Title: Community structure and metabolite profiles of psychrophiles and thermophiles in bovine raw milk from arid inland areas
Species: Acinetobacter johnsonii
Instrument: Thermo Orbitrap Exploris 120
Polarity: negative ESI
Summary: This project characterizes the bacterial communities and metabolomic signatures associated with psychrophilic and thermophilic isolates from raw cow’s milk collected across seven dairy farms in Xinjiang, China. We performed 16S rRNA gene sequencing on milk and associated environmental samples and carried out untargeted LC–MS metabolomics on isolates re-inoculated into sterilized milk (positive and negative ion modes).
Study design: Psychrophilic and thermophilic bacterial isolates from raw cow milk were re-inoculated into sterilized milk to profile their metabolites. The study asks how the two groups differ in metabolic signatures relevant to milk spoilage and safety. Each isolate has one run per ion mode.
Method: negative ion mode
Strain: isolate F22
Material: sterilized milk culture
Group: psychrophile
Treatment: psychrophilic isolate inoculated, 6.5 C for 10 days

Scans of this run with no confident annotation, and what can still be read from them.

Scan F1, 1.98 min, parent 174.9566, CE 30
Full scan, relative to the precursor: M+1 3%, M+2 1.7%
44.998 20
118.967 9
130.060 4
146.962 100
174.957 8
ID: Likely inorganic or metal-containing ion. This scan alone may not settle the call. Estimated probability 0.78.

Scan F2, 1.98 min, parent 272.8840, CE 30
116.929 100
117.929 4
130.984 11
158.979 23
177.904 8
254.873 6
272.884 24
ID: Likely inorganic or metal-containing ion. Estimated probability 0.80.

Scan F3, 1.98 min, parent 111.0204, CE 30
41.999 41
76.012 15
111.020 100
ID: Likely formula C4H4N2O2 ([M-H]-, ion C4H3N2O2-). This scan alone may not settle the call. Estimated probability 0.78.
Peaks:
  41.999 CNO- (loss of C3H3NO)
  111.020 precursor
Possible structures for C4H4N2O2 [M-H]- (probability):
  Uracil, O=c1cc[nH]c(=O)[nH]1: 39%
  4-methylidenepyrazolidine-3,5-dione, C=C1C(=O)NNC1=O: 4%
  other: 57%

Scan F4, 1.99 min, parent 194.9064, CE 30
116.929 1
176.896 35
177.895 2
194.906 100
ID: Likely inorganic or metal-containing ion. Estimated probability 0.80.

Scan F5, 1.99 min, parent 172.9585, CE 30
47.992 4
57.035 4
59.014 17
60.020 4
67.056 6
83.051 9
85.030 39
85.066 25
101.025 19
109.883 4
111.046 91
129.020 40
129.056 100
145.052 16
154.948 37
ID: Neutral losses: H2O to 154.948. The spectrum may be mixed.

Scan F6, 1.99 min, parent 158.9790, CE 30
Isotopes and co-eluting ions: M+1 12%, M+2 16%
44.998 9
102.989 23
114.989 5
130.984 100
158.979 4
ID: Probably not a sample metabolite as such: magnesium adduct ion, MgC3H3O6-. Estimated probability 0.86.

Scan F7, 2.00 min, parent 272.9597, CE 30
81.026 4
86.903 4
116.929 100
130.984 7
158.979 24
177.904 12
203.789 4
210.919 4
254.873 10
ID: Likely inorganic or metal-containing ion. Estimated probability 0.80. The spectrum may be mixed.

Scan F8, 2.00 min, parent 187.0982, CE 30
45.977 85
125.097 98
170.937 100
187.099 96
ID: Likely formula C9H16O4 ([M-H]-, ion C9H15O4-). The spectrum may be mixed.

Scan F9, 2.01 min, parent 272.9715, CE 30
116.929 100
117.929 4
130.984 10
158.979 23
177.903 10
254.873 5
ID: Likely inorganic or metal-containing ion. Estimated probability 0.80. The spectrum may be mixed.

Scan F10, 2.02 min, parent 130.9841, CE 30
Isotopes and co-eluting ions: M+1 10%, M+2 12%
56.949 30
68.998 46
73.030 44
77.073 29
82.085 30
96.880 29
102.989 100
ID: Probably not a sample metabolite as such: magnesium adduct ion, MgC2H3O5-. This scan alone may not settle the call. Estimated probability 0.78.

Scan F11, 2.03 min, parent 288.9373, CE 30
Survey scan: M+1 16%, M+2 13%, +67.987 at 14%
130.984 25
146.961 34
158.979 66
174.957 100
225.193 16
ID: Likely inorganic or metal-containing ion. Estimated probability 0.80.

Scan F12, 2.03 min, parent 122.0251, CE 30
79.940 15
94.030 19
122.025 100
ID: Likely formula C6H5NO2 ([M-H]-, ion C6H4NO2-). This scan alone may not settle the call. Estimated probability 0.85.
Peaks:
  94.030 C5H4NO- (loss of CO)
  122.025 precursor

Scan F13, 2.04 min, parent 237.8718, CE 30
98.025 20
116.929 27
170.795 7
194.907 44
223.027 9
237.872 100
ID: Likely inorganic or metal-containing ion. Estimated probability 0.80.

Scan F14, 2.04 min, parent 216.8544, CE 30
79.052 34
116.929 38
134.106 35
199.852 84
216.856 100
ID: Likely inorganic or metal-containing ion. This scan alone may not settle the call. Estimated probability 0.78.

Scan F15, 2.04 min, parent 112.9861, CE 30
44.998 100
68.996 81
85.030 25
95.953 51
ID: The ion is C2F3O2-. Much of the strong signal is not assigned to this ion.
